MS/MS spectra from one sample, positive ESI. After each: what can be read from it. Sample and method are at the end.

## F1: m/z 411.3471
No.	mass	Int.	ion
1	55.0551	0.03	C4H7+
2	57.0707	0.31	C4H9+
3	67.0549	0.08	C5H7+
4	69.0706	0.10	C5H9+
5	71.0862	0.33	C5H11+
6	81.0705	0.26	C6H9+
7	83.0861	0.22	C6H11+
8	85.1017	0.21	C6H13+
9	95.0860	0.32	C7H11+
10	97.1016	0.22	C7H13+
11	99.1170	0.03	C7H15+
12	109.1015	0.23	C8H13+
13	111.1172	0.12	C8H15+
14	123.1169	0.11	C9H15+
15	125.1327	0.05	C9H17+
16	137.1321	0.09	C10H17+
17	151.1476	0.03	C11H19+
18	277.2876	0.03
19	313.3092	0.02
20	337.8996	0.04
21	337.9383	0.04
22	411.3470	1.00	C25H47O4+ (precursor)
-> Best ion formula, uncertain: C25H47O4+. Retention 1.0 min.

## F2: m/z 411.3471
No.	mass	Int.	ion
1	55.0549	0.02	C4H7+
2	57.0341	0.02	C3H5O+
3	57.0707	0.31	C4H9+
4	67.0548	0.06	C5H7+
5	69.0706	0.08	C5H9+
6	71.0862	0.29	C5H11+
7	81.0704	0.19	C6H9+
8	83.0861	0.20	C6H11+
9	85.1018	0.22	C6H13+
10	95.0860	0.33	C7H11+
11	97.1016	0.19	C7H13+
12	109.1015	0.26	C8H13+
13	111.1170	0.13	C8H15+
14	123.1169	0.14	C9H15+
15	125.1326	0.04	C9H17+
16	137.1324	0.06	C10H17+
17	151.1478	0.04	C11H19+
18	217.9679	0.02
19	277.2870	0.02
20	337.8697	0.03
21	337.9052	0.03
22	411.3465	1.00	C25H47O4+ (precursor)
-> Best ion formula, uncertain: C25H47O4+. Retention 1.0 min.

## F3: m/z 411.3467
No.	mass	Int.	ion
1	55.0549	0.02	C4H7+
2	57.0343	0.02	C3H5O+
3	57.0707	0.33	C4H9+
4	67.0549	0.08	C5H7+
5	69.0706	0.11	C5H9+
6	71.0862	0.31	C5H11+
7	81.0704	0.21	C6H9+
8	83.0861	0.19	C6H11+
9	85.1018	0.20	C6H13+
10	95.0860	0.34	C7H11+
11	97.1016	0.17	C7H13+
12	109.1015	0.26	C8H13+
13	111.1171	0.12	C8H15+
14	123.1170	0.13	C9H15+
15	125.1326	0.05	C9H17+
16	137.1323	0.08	C10H17+
17	151.1477	0.03	C11H19+
18	277.2879	0.04
19	295.2989	0.03
20	337.9058	0.02
21	337.9398	0.02
22	411.3468	1.00	C25H47O4+ (precursor)
-> Best ion formula, uncertain: C25H47O4+. Retention 1.0 min.

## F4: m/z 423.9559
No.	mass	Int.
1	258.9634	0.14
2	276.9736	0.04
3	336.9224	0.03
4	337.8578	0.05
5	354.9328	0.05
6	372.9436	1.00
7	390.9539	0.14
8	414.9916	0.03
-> Reads as inorganic or metal-containing ion. Retention 1.7 min.

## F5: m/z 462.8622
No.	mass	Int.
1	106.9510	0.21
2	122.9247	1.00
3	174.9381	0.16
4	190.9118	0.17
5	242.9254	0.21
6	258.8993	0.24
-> Reads as inorganic or metal-containing ion. Retention 1.8 min.

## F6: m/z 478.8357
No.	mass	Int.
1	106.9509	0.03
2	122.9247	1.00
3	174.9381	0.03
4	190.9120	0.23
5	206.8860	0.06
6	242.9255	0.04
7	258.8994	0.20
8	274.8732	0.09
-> Reads as inorganic or metal-containing ion. Retention 1.8 min.

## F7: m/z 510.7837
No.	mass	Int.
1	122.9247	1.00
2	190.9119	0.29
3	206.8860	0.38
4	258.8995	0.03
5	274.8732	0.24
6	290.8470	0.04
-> Reads as inorganic or metal-containing ion. Retention 1.8 min.

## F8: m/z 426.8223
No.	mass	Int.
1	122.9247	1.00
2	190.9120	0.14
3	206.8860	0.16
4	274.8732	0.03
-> Reads as inorganic or metal-containing ion. Retention 1.8 min.

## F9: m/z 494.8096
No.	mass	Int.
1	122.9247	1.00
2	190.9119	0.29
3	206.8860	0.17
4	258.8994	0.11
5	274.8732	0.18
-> Reads as inorganic or metal-containing ion. Retention 1.8 min.

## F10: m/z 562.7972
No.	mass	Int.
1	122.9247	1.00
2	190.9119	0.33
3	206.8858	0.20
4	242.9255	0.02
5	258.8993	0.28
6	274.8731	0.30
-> Reads as inorganic or metal-containing ion. Retention 1.8 min.

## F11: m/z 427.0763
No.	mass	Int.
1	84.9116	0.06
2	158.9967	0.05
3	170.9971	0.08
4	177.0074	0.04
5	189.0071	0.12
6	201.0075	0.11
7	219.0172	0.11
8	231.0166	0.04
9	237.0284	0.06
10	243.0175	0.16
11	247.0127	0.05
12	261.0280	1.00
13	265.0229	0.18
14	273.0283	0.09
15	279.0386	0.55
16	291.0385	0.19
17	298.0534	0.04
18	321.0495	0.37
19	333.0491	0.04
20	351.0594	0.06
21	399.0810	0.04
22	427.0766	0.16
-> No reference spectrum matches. Tentative formulas, best first: C12H19N4O11S+ (score 0.10, explains 94%). Precursor loses C6H10O5 to 265.0229. Retention 1.8 min.

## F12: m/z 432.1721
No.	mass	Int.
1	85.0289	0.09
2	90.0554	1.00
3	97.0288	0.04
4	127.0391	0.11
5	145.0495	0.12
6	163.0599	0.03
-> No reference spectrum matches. Tentative formulas, best first: C15H30NO13+ (score 0.51, explains 100%). Under C15H30NO13+: fragments: 145.0495 C6H9O4+, 127.0391 C6H7O3+, 85.0289 C4H5O2+. Retention 1.8 min.

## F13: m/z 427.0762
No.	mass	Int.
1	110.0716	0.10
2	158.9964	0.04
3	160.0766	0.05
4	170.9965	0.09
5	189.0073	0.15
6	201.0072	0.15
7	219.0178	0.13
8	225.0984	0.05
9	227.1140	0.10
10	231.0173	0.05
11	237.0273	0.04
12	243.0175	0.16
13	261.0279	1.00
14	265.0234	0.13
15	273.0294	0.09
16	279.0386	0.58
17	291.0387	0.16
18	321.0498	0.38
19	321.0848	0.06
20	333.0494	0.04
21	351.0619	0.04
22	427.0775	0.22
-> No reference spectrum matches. No formula scored well. Precursor loses C6H10O5 to 265.0234. Fragments with one fitting formula: 110.0716 C5H8N3+. Retention 1.9 min.

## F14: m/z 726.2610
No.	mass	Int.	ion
1	70.0658	0.04	C4H8N+
2	71.0498	0.02
3	85.0290	0.04
4	181.0495	0.33	C9H9O4+
5	196.0970	0.03
6	223.0597	0.11	C11H11O5+
7	383.1136	0.07	C21H19O7+
8	400.1393	0.91	C21H22NO7+
9	401.1235	0.03
10	418.1497	1.00	C21H24NO8+
11	562.1962	0.03
12	564.2025	0.02
13	580.2046	0.03
14	708.2429	0.05
15	726.2548	0.03	C33H44NO17+ (precursor)
-> C33H44NO17+; most likely C33H43NO17 as [M+H]+. No structure assigned. Retention 1.9 min.

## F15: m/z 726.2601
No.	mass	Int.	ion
1	71.0496	0.07	C4H7O+
2	131.9489	0.03
3	138.0240	0.04
4	161.9188	0.04
5	177.8914	0.04
6	181.0498	0.35	C9H9O4+
7	223.0601	0.08	C11H11O5+
8	258.8300	0.04
9	383.1116	0.06
10	400.1389	0.82	C21H22NO7+
11	418.1497	1.00	C21H24NO8+
12	418.2046	0.08
-> C33H44NO17+; most likely C33H43NO17 as [M+H]+. No structure assigned. Retention 2.0 min.

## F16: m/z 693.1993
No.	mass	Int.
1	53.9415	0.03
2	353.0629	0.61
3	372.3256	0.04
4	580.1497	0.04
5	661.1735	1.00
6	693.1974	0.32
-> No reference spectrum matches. Tentative formulas, best first: C27H37N2O19+ (score 0.18, explains 84%). Precursor loses CH4O to 661.1735. Retention 2.1 min.

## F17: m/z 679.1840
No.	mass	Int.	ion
1	83.8842	0.03
2	113.0482	0.04
3	190.8781	0.04
4	331.1005	0.30	C12H20NaO9+
5	353.0628	0.43	C17H14NaO7+
6	371.0738	0.25	C17H16NaO8+
7	492.4687	0.04
8	533.1265	0.06	C23H26NaO13+
9	544.8127	0.04
10	608.1690	0.05
11	623.6086	0.04
12	661.1714	0.44
13	679.1844	1.00	C29H36NaO17+ (precursor)
-> C29H36NaO17+; most likely C29H36O17 as [M+Na]+. No structure assigned. This ion alone may not settle the call. Retention 2.1 min.

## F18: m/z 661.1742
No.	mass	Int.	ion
1	56.9078	0.05
2	59.0217	0.06
3	88.0695	0.07
4	90.0116	0.06
5	264.2259	0.07
6	337.7630	0.15
7	337.8014	0.10
8	353.0631	0.94	C17H14NaO7+
9	650.0648	0.08
10	661.1749	1.00	C29H34NaO16+ (precursor)
-> Composition C29H34NaO16+; not identified further. A better scan would help confirm this. Retention 2.3 min.
Chance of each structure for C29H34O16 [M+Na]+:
  tricin 7-O-neohesperidoside, COc1cc(-c2cc(=O)c3c(O)cc(OC4OC(CO)C(O)C(O)C4OC4OC(C)C(O)C(O)C4O)cc3o2)cc(OC)c1O 0.10
  Tricin 7-rutinoside, COc1cc(-c2cc(=O)c3c(O)cc(OC4OC(COC5OC(C)C(O)C(O)C5O)C(O)C(O)C4O)cc3o2)cc(OC)c1O 0.04
  COc1cc(-c2cc(=O)c3c(O)cc(OC4OC(CO)C(OC5OC(C)C(O)C(O)C5O)C(O)C4O)cc3o2)cc(OC)c1O 0.04
  none of these 0.82

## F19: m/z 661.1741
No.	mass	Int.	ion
1	71.0529	0.07
2	75.9448	0.06
3	251.1266	0.06	C12H20NaO4+
4	293.3543	0.06
5	337.7231	0.09
6	337.7592	0.13
7	337.8120	0.06
8	353.0631	0.75	C17H14NaO7+
9	392.4372	0.07
10	526.2351	0.06
11	633.8062	0.07
12	661.1740	1.00	C29H34NaO16+ (precursor)
-> Best ion formula, uncertain: C29H34NaO16+. A better scan would help confirm this. Retention 2.4 min.
Chance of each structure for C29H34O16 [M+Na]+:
  tricin 7-O-neohesperidoside, COc1cc(-c2cc(=O)c3c(O)cc(OC4OC(CO)C(O)C(O)C4OC4OC(C)C(O)C(O)C4O)cc3o2)cc(OC)c1O 0.30
  COc1cc(-c2cc(=O)c3c(O)cc(OC4OC(CO)C(OC5OC(C)C(O)C(O)C5O)C(O)C4O)cc3o2)cc(OC)c1O 0.08
  Tricin 7-rutinoside, COc1cc(-c2cc(=O)c3c(O)cc(OC4OC(COC5OC(C)C(O)C(O)C5O)C(O)C(O)C4O)cc3o2)cc(OC)c1O 0.06
  COc1c(O)ccc(-c2cc(=O)c3c(O)cc(OC4OC(CO)C(O)C(O)C4OC4OC(C)C(O)C(O)C4O)cc3o2)c1OC 0.03
  none of these 0.53

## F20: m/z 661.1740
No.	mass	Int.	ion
1	105.9238	0.06
2	131.9245	0.07
3	337.7270	0.10
4	337.7614	0.11
5	353.0628	0.82	C17H14NaO7+
6	365.2375	0.06
7	434.2615	0.06
8	661.1740	1.00	C29H34NaO16+ (precursor)
-> [M+Na]+ of C29H34O16; a weak lead is tricin 7-O-neohesperidoside, COc1cc(-c2cc(=O)c3c(O)cc(OC4OC(CO)C(O)C(O)C4OC4OC(C)C(O)C(O)C4O)cc3o2)cc(OC)c1O or something close to it. Retention 2.5 min.
Chance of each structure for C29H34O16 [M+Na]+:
  tricin 7-O-neohesperidoside, COc1cc(-c2cc(=O)c3c(O)cc(OC4OC(CO)C(O)C(O)C4OC4OC(C)C(O)C(O)C4O)cc3o2)cc(OC)c1O 0.12
  Tricin 7-rutinoside, COc1cc(-c2cc(=O)c3c(O)cc(OC4OC(COC5OC(C)C(O)C(O)C5O)C(O)C(O)C4O)cc3o2)cc(OC)c1O 0.05
  COc1cc(-c2cc(=O)c3c(O)cc(OC4OC(CO)C(OC5OC(C)C(O)C(O)C5O)C(O)C4O)cc3o2)cc(OC)c1O 0.05
  none of these 0.78

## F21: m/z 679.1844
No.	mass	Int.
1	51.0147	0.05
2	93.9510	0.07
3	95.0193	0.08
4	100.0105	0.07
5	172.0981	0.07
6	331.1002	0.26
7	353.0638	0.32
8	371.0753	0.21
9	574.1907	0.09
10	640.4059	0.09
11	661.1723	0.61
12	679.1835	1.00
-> C29H36NaO17+; most likely C29H36O17 as [M+Na]+. No structure assigned. Retention 2.5 min.

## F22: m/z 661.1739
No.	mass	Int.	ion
1	181.0758	0.07
2	194.0179	0.07
3	337.7238	0.16
4	337.7629	0.17
5	337.8330	0.07
6	353.0630	0.90	C17H14NaO7+
7	541.2500	0.08
8	618.5408	0.08
9	661.1729	1.00	C29H34NaO16+ (precursor)
-> Best ion formula, uncertain: C29H34NaO16+. A better scan would help confirm this. Retention 2.5 min.
Chance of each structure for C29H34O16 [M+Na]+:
  tricin 7-O-neohesperidoside, COc1cc(-c2cc(=O)c3c(O)cc(OC4OC(CO)C(O)C(O)C4OC4OC(C)C(O)C(O)C4O)cc3o2)cc(OC)c1O 0.30
  COc1cc(-c2cc(=O)c3c(O)cc(OC4OC(CO)C(OC5OC(C)C(O)C(O)C5O)C(O)C4O)cc3o2)cc(OC)c1O 0.08
  Tricin 7-rutinoside, COc1cc(-c2cc(=O)c3c(O)cc(OC4OC(COC5OC(C)C(O)C(O)C5O)C(O)C(O)C4O)cc3o2)cc(OC)c1O 0.06
  COc1c(O)ccc(-c2cc(=O)c3c(O)cc(OC4OC(CO)C(O)C(O)C4OC4OC(C)C(O)C(O)C4O)cc3o2)c1OC 0.03
  none of these 0.53

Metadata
Organism: Goeppertia ornata
Mass spectrometer: Orbitrap Fusion
Material: leaf
Setting: botanical garden, adult live plants
Title: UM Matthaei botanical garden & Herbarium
